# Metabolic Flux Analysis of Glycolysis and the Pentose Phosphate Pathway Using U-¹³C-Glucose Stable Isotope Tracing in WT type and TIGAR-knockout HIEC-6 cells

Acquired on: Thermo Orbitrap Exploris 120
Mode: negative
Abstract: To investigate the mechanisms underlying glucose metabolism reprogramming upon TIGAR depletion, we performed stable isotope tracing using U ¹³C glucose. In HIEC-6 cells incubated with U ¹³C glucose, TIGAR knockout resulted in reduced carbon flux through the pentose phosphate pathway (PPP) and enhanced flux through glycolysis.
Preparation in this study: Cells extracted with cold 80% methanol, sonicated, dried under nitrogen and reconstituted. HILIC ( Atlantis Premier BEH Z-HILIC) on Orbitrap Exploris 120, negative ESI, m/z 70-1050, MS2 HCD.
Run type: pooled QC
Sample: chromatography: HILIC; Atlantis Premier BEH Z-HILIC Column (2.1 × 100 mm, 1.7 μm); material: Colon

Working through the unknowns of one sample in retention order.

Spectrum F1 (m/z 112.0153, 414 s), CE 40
112.0153 [100] = precursor
68.0016 [23] = C2N2O-•
61.5469 [7]
56.4905 [7]
What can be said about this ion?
Likely formula C3H3N3O2 ([M-H]-, ion C3H2N3O2-). This scan alone may not settle the call. Confidence 0.77. The spectrum may be mixed.
Structure candidates for C3H3N3O2 [M-H]-, most likely first: Nitroimidazole, O=[N+]([O-])c1ncc[nH]1: 25%; none of these: 75%

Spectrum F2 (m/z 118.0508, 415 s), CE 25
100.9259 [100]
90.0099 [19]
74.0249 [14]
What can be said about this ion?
The ion is C4H8NO3-. The spectrum may be mixed.

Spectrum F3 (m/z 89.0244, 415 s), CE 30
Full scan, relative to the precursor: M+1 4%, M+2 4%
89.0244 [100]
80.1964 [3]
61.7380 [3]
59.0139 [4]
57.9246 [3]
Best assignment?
Best ion formula, uncertain: C3H5O3-. This ion alone may not settle the call.
